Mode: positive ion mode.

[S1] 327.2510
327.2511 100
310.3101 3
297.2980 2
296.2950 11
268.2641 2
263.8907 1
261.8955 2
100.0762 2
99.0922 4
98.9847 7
Small ions: 100.0762 C5H10NO+, 99.0922 C5H11N2+. Formula: undetermined. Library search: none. Retention 294 s.

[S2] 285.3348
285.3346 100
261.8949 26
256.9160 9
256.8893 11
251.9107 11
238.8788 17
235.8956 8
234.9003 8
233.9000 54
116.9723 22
Likely inorganic or metal-containing ion. Confidence 0.80. Retention 295 s.

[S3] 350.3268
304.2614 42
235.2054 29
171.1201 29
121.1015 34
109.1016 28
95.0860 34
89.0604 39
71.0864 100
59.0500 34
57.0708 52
Tentative composition C19H44NO4+. The call may need more than this one scan. Confidence 0.55. Retention 295 s.
Annotated peaks: m/z 57.0708 C4H9+ | m/z 59.0500 C3H7O+ | m/z 71.0864 C5H11+ | m/z 95.0860 C7H11+ | m/z 109.1016 C8H13+ | m/z 121.1015 C9H13+
Possible structures for C19H40O4 [M+NH4]+ (probability): 2-[2-(2-tridecoxyethoxy)ethoxy]ethanol, CCCCCCCCCCCCCOCCOCCOCCO 20% | 2-[2-(2-tridecan-2-yloxyethoxy)ethoxy]ethanol, CCCCCCCCCCCC(C)OCCOCCOCCO 3% | not listed 77%

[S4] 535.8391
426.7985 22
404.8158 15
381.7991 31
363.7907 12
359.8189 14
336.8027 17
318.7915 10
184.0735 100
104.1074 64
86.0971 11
Likely inorganic or metal-containing ion. A better scan would help confirm this. Confidence 0.78. Retention 296 s.

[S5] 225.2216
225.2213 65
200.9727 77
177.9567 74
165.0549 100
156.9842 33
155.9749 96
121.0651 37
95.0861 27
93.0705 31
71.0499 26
C15H29O+; most likely C15H28O as [M+H]+. No structure assigned. Much of the strong signal is not assigned to this ion. Retention 296 s.

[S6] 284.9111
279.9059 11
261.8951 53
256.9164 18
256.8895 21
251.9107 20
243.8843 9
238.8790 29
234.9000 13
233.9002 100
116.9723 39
Likely inorganic or metal-containing ion. Confidence 0.80. Retention 297 s.

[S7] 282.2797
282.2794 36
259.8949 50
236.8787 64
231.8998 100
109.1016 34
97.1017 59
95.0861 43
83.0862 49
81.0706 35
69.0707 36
The ion is C18H36NO+. Class: Fatty Acyls. Confidence 0.97. Retention 299 s.
Annotated peaks: m/z 69.0707 C5H9+ | m/z 81.0706 C6H9+ | m/z 83.0862 C6H11+ | m/z 95.0861 C7H11+ | m/z 97.1017 C7H13+ | m/z 109.1016 C8H13+ | m/z 282.2794 C18H36NO+ precursor

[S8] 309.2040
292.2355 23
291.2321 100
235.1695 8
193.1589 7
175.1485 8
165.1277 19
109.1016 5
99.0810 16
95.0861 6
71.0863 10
Tentative composition C16H30NaO4+. Another ion of the same compound would help confirm this. Much of the strong signal is not assigned to this ion. Retention 300 s.

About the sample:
Mass spectrometer: Q Exactive Plus
Run type: pooled QC
Data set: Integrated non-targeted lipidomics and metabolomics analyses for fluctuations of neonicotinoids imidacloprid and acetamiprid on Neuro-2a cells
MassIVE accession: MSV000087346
